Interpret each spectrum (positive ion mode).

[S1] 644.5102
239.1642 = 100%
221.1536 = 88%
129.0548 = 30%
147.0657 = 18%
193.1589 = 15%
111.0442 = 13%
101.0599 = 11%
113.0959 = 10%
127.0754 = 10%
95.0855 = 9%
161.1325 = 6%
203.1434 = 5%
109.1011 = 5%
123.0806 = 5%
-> Ranked ion formulas (unconfirmed): C36H70NO8+ (score 0.80, explains 89%). If C36H70NO8+: main product ions: 239.1642 C14H23O3+, 221.1536 C14H21O2+, 203.1434 C14H19O+, 193.1589 C13H21O+, 161.1325 C12H17+, 147.0657 C6H11O4+, 129.0548 C6H9O3+, 127.0754 C7H11O2+, 123.0806 C8H11O+, 113.0959 C7H13O+, 111.0442 C6H7O2+, 109.1011 C8H13+, 101.0599 C5H9O2+, 95.0855 C7H11+. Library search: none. Retention time: 753 s.

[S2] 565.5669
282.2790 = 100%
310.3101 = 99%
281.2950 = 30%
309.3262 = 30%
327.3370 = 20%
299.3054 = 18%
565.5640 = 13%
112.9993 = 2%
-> Likely N-[2-(hexadecanoylamino)ethyl]octadecanamide, CCCCCCCCCCCCCCCCCC(=O)NCCNC(=O)CCCCCCCCCCCCCCC or a close isomer (C36H72N2O2, [M+H]+). Class: Fatty Acyls. Retention time: 719 s.
Annotated peaks: 565.5640 = C36H73N2O2+ (precursor); 327.3370 = C20H43N2O+; 310.3101 = C20H40NO+; 309.3262 = C20H41N2+; 299.3054 = C18H39N2O+; 282.2790 = C18H36NO+; 281.2950 = C18H37N2+
Candidates for C36H72N2O2 [M+H]+, with the chance of each: 73% N-[2-(hexadecanoylamino)ethyl]octadecanamide, CCCCCCCCCCCCCCCCCC(=O)NCCNC(=O)CCCCCCCCCCCCCCC; 27% other

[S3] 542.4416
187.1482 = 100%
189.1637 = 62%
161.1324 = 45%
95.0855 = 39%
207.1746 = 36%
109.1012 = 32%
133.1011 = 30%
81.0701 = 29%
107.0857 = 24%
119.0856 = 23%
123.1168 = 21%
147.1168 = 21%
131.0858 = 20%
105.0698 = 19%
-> Ion C31H60NO6+, likely [M+NH4]+ of C31H56O6; structure open. Retention time: 746 s.
Annotated peaks: 207.1746 = C14H23O+; 189.1637 = C14H21+; 187.1482 = C14H19+; 161.1324 = C12H17+; 147.1168 = C11H15+; 133.1011 = C10H13+; 131.0858 = C10H11+; 123.1168 = C9H15+; 119.0856 = C9H11+; 109.1012 = C8H13+; 107.0857 = C8H11+; 105.0698 = C8H9+; 95.0855 = C7H11+; 81.0701 = C6H9+

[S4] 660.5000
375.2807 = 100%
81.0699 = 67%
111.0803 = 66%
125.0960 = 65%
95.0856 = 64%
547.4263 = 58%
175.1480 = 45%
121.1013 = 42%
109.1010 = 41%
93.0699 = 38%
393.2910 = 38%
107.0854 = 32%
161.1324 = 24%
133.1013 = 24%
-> Fragments with one fitting formula: 161.1324 C12H17+, 133.1013 C10H13+, 125.0960 C8H13O+, 121.1013 C9H13+, 111.0803 C7H11O+, 109.1010 C8H13+, 107.0854 C8H11+, 95.0856 C7H11+, 93.0699 C7H9+, 81.0699 C6H9+. No confident formula. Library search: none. Retention time: 754 s.

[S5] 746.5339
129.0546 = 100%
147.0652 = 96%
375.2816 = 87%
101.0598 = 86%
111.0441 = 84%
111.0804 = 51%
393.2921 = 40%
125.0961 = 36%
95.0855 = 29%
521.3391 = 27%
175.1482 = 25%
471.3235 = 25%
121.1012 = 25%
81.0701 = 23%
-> Ranked ion formulas (unconfirmed): C40H77NO9P+ (score 0.78, explains 92%). If right, neutral C40H76NO9P, [M+H]+. If C40H77NO9P+: fragment formulas: 471.3235 C26H48O5P+, 175.1482 C13H19+, 147.0652 C6H11O4+, 129.0546 C6H9O3+, 125.0961 C8H13O+, 121.1012 C9H13+, 111.0804 C7H11O+, 111.0441 C6H7O2+, 101.0598 C5H9O2+, 95.0855 C7H11+, 81.0701 C6H9+. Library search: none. Retention time: 727 s.

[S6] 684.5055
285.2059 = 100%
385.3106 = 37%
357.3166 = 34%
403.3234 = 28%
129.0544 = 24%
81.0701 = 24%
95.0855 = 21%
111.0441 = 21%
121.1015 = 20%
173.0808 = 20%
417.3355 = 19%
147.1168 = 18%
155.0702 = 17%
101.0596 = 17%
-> Fragments with one fitting formula: 173.0808 C8H13O4+, 155.0702 C8H11O3+, 147.1168 C11H15+, 129.0544 C6H9O3+, 121.1015 C9H13+, 111.0441 C6H7O2+, 101.0596 C5H9O2+, 95.0855 C7H11+, 81.0701 C6H9+. No confident formula. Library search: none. Retention time: 711 s.

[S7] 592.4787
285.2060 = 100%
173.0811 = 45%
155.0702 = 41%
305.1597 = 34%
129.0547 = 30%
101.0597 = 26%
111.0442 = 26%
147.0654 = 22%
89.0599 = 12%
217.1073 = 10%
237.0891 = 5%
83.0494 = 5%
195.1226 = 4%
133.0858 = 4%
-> Ranked ion formulas (unconfirmed): C32H66NO8+ (score 0.86, explains 92%). If right, neutral C32H62O8, [M+NH4]+. If C32H66NO8+: assigned ions: 305.1597 C14H25O7+, 285.2060 C16H29O4+, 217.1073 C10H17O5+, 173.0811 C8H13O4+, 155.0702 C8H11O3+, 147.0654 C6H11O4+, 129.0547 C6H9O3+, 111.0442 C6H7O2+, 101.0597 C5H9O2+, 83.0494 C5H7O+. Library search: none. Retention time: 729 s.

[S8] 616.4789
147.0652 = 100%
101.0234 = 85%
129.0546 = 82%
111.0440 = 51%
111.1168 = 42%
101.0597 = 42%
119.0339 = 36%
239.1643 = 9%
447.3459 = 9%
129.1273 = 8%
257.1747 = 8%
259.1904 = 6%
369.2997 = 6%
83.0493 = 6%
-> Ranked ion formulas (unconfirmed): C34H66NO8+ (score 0.80, explains 92%). If C34H66NO8+: main product ions: 369.2997 C22H41O4+, 259.1904 C14H27O4+, 257.1747 C14H25O4+, 239.1643 C14H23O3+, 147.0652 C6H11O4+, 129.1273 C8H17O+, 129.0546 C6H9O3+, 119.0339 C4H7O4+, 111.1168 C8H15+, 111.0440 C6H7O2+, 101.0597 C5H9O2+, 101.0234 C4H5O3+, 83.0493 C5H7O+. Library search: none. Retention time: 744 s.

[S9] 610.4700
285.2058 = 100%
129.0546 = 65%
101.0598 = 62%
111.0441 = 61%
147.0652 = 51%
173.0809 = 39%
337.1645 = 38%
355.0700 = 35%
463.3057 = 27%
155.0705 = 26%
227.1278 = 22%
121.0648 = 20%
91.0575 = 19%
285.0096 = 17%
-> Fragments with one fitting formula: 173.0809 C8H13O4+, 155.0705 C8H11O3+, 147.0652 C6H11O4+, 129.0546 C6H9O3+, 121.0648 C8H9O+, 111.0441 C6H7O2+, 101.0598 C5H9O2+. No confident formula. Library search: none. Retention time: 735 s.

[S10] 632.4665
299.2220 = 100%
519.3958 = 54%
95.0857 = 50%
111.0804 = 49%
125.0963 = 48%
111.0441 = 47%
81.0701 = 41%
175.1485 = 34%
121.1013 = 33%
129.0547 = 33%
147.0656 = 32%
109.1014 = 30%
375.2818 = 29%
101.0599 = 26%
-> Fragments with one fitting formula: 147.0656 C6H11O4+, 129.0547 C6H9O3+, 125.0963 C8H13O+, 121.1013 C9H13+, 111.0804 C7H11O+, 111.0441 C6H7O2+, 109.1014 C8H13+, 101.0599 C5H9O2+, 95.0857 C7H11+, 81.0701 C6H9+. No confident formula. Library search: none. Retention time: 720 s.

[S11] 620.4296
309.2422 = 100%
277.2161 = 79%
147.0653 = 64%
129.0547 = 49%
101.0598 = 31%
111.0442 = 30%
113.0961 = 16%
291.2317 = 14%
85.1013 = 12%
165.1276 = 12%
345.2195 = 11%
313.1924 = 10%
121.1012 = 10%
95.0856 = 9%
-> Ranked ion formulas (unconfirmed): C32H63NO8P+ (score 0.52, explains 100%). If right, neutral C32H62NO8P, [M+H]+. If C32H63NO8P+: main product ions: 345.2195 C18H34O4P+, 313.1924 C17H30O3P+, 309.2422 C19H33O3+, 291.2317 C19H31O2+, 277.2161 C18H29O2+, 165.1276 C11H17O+, 147.0653 C6H11O4+, 129.0547 C6H9O3+, 121.1012 C9H13+, 113.0961 C7H13O+, 111.0442 C6H7O2+, 101.0598 C5H9O2+, 95.0856 C7H11+, 85.1013 C6H13+. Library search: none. Retention time: 720 s.

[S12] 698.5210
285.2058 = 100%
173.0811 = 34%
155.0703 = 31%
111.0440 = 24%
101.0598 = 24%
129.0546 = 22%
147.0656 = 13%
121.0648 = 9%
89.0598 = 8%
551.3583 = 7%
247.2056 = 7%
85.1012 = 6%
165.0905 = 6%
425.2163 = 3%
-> Ranked ion formulas (unconfirmed): C39H72NO9+ (score 0.74, explains 85%). If right, neutral C39H71NO9, [M+H]+. If C39H72NO9+: assigned ions: 285.2058 C16H29O4+, 247.2056 C17H27O+, 173.0811 C8H13O4+, 165.0905 C10H13O2+, 155.0703 C8H11O3+, 147.0656 C6H11O4+, 129.0546 C6H9O3+, 121.0648 C8H9O+, 111.0440 C6H7O2+, 101.0598 C5H9O2+, 85.1012 C6H13+. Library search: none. Retention time: 730 s.

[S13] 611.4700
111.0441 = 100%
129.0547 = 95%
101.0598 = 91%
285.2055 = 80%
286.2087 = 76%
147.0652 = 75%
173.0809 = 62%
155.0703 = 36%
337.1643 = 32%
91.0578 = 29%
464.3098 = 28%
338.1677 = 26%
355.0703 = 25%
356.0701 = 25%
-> Fragments with one fitting formula: 173.0809 C8H13O4+, 155.0703 C8H11O3+, 147.0652 C6H11O4+, 129.0547 C6H9O3+, 111.0441 C6H7O2+, 101.0598 C5H9O2+. No confident formula. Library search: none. Retention time: 737 s.

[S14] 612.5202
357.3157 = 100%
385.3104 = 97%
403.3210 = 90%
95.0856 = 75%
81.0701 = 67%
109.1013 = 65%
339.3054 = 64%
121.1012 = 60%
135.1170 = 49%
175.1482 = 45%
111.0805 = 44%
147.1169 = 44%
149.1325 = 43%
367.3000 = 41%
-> Fragments with one fitting formula: 149.1325 C11H17+, 147.1169 C11H15+, 135.1170 C10H15+, 121.1012 C9H13+, 111.0805 C7H11O+, 109.1013 C8H13+, 95.0856 C7H11+, 81.0701 C6H9+. No confident formula. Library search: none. Retention time: 756 s.

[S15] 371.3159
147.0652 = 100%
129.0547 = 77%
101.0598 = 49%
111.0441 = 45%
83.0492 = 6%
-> Likely Di(2-ethylhexyl) adipate, CCCCC(CC)COC(=O)CCCCC(=O)OCC(CC)CCCC (C22H42O4, [M+H]+). Class: Fatty Acyls. Retention time: 714 s.
Annotated peaks: 147.0652 = C6H11O4+; 129.0547 = C6H9O3+; 111.0441 = C6H7O2+; 101.0598 = C5H9O2+; 83.0492 = C5H7O+
Candidates for C22H42O4 [M+H]+, with the chance of each: 71% Di(2-ethylhexyl) adipate, CCCCC(CC)COC(=O)CCCCC(=O)OCC(CC)CCCC; 5% bis(2,2,4-trimethylpentyl) hexanedioate, CC(C)CC(C)(C)COC(=O)CCCCC(=O)OCC(C)(C)CC(C)C; 4% Dioctyl adipate, CCCCCCCCOC(=O)CCCCC(=O)OCCCCCCCC; 20% other

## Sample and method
Source given for the study: environmental samples
Instrument: Q Exactive
Sample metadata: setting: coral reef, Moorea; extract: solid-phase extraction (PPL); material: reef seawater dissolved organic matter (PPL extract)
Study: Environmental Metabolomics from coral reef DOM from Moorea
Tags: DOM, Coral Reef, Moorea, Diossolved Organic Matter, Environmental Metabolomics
